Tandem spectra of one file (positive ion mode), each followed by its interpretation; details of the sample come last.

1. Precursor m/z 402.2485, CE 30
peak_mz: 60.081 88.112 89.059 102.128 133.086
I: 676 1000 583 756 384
annotation: [C3H10N+] [C5H14N+] [C4H9O2+] [C6H16N+] [C6H13O3+]
ID: Tentative composition C20H36NO7+. This ion alone may not settle the call. The spectrum may be mixed. It comes off at 0.7 min.

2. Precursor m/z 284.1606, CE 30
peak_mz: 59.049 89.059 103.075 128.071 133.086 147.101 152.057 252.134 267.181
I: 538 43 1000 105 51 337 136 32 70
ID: By mass alone: 147.101 C7H15O3+, 133.086 C6H13O3+, 128.071 C6H10NO2+, 103.075 C5H11O2+, 59.049 C3H7O+. The spectrum may be mixed. It comes off at 0.7 min.

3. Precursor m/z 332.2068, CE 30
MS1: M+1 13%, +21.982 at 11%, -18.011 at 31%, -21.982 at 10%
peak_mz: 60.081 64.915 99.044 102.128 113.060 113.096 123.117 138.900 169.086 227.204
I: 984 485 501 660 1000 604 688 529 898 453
annotation: [C3H10N+] - [C5H7O2+] [C6H16N+] [C6H9O2+] [C7H13O+] [C9H15+] - [C9H13O3+] -
ID: Tentative composition C16H30NO6+. This scan alone may not settle the call. It comes off at 0.7 min.

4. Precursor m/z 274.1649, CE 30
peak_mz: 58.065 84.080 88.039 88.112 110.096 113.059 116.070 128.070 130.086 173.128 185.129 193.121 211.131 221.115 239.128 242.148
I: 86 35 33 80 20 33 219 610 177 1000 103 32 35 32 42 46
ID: By mass alone: 130.086 C6H12NO2+, 128.070 C6H10NO2+, 116.070 C5H10NO2+, 88.112 C5H14N+, 58.065 C3H8N+. The spectrum may be mixed. It comes off at 0.7 min.

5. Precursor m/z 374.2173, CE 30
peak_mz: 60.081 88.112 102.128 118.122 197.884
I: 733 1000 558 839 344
annotation: [C3H10N+] [C5H14N+] [C6H16N+] [C6H16NO+] -
ID: Tentative composition C18H32NO7+. The spectrum may be mixed. It comes off at 0.7 min.

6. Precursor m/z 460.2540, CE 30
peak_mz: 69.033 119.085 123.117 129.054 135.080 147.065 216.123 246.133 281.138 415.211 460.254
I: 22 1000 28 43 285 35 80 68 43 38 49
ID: Candidate ion formulas, none certain: C22H38NO9+ (91% of fragment height). If right, neutral C22H34O9, [M+NH4]+. Under C22H38NO9+: main product ions: 281.138 C15H21O5+, 246.133 C11H20NO5+, 216.123 C10H18NO4+, 135.080 C9H11O+, 129.054 C6H9O3+, 119.085 C9H11+. The spectrum may be mixed. It comes off at 0.7 min.

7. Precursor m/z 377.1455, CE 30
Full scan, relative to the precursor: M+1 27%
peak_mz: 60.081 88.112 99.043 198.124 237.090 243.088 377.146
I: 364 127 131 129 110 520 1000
annotation: [C3H10N+] [C5H14N+] [C5H7O2+] [C9H16N3O2+] - [C12H11N4O2+] [C17H21N4O6+ precursor]
ID: Tentatively Riboflavin, Cc1cc2nc3c(=O)[nH]c(=O)nc-3n(CC(O)C(O)C(O)CO)c2cc1C (C17H20N4O6, [M+H]+). Class: Pteridines and derivatives. It comes off at 0.7 min.
Structure candidates for C17H20N4O6 [M+H]+, most likely first: Riboflavin, Cc1cc2nc3c(=O)[nH]c(=O)nc-3n(CC(O)C(O)C(O)CO)c2cc1C: 0.64; Cc1ccc2c(nc3c(=O)[nH]c(=O)nc-3n2CC(O)C(O)C(O)CO)c1C: 0.06; something else: 0.30

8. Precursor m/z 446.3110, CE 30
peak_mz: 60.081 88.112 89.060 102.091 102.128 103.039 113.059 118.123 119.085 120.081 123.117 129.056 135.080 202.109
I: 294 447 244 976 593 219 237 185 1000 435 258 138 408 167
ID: Candidate ion formulas, none certain: C23H44NO7+ (83% of fragment height). Under C23H44NO7+: main product ions: 135.080 C9H11O+, 123.117 C9H15+, 120.081 C8H10N+, 119.085 C9H11+, 118.123 C6H16NO+, 113.059 C6H9O2+, 103.039 C4H7O3+, 102.128 C6H16N+, 102.091 C5H12NO+, 89.060 C4H9O2+, 88.112 C5H14N+, 60.081 C3H10N+. The spectrum may be mixed. It comes off at 0.7 min.

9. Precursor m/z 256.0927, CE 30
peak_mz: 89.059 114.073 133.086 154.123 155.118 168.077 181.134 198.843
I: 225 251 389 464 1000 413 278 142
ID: The ion is C10H14N3O5+. This scan alone may not settle the call. The spectrum may be mixed. It comes off at 0.7 min.

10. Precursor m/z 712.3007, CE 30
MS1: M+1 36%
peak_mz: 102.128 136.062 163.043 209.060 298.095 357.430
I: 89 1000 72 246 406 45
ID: By mass alone: 136.062 C5H6N5+, 102.128 C6H16N+. Commonly read as 136.062 (protonated adenine), though other structures fit. It comes off at 0.7 min.

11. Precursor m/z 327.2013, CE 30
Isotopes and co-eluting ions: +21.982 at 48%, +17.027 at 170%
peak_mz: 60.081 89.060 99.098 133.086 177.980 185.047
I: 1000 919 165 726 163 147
annotation: - [C4H9O2+] - [C6H13O3+] - -
ID: Tentative composition C14H31O8+. It comes off at 0.7 min.

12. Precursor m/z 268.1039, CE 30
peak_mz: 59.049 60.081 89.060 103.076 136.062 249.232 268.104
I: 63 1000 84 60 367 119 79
annotation: [C3H7O+] [C3H10N+] [C4H9O2+] [C5H11O2+] [C5H6N5+] - [C10H14N5O4+ precursor]
ID: [M+H]+ of C10H13N5O4; a weak lead is Adenosine, Nc1ncnc2c1ncn2C1OC(CO)C(O)C1O or something close to it. The spectrum may be mixed. It comes off at 0.7 min.
Structure candidates for C10H13N5O4 [M+H]+, most likely first: Adenosine, Nc1ncnc2c1ncn2C1OC(CO)C(O)C1O: 0.29; something else: 0.71

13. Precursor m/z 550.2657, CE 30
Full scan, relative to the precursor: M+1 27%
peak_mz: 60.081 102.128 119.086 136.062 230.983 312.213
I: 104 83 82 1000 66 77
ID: By mass alone: 136.062 C5H6N5+, 119.086 C9H11+, 102.128 C6H16N+, 60.081 C3H10N+. Commonly read as 136.062 (protonated adenine), though other structures fit. Candidate ion formulas, none certain: C29H36N5O6+ (89% of fragment height). It comes off at 0.7 min.

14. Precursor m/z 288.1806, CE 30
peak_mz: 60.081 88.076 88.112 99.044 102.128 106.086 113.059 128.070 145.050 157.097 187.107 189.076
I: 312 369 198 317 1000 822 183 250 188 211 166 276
annotation: [C3H10N+] [C4H10NO+] [C5H14N+] [C5H7O2+] [C6H16N+] [C4H12NO2+] [C6H9O2+] [C6H10NO2+] [C6H9O4+] - - [C8H13O5+ (C6H13N lost)]
ID: Tentative composition C14H26NO5+. The spectrum may be mixed. It comes off at 0.7 min.

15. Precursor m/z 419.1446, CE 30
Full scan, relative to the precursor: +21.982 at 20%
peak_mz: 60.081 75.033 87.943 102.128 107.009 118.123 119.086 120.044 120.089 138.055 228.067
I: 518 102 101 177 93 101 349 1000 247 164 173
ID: Candidate ion formulas, none certain: C20H23N2O8+ (80% of fragment height). If right, neutral C20H22N2O8, [M+H]+. Under C20H23N2O8+: fragments: 138.055 C7H8NO2+, 120.044 C7H6NO+, 119.086 C9H11+, 118.123 C6H16NO+, 102.128 C6H16N+, 60.081 C3H10N+. It comes off at 0.7 min.

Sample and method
Organism or sample type: Caenorhabditis elegans
MS platform: Thermo Orbitrap ID-X Tribrid
Run details: time: day 1 adult; genotype: wild type; material: whole worms (day 1 adults); medium: NGM plates with OP50, 51 mM NaCl; method: positive mode lipidomics, C18; chromatography: Reversed phase; Thermo Accucore Vanquish C18+ UHPLC (100 x 2.1mm, 1.5um)
Title: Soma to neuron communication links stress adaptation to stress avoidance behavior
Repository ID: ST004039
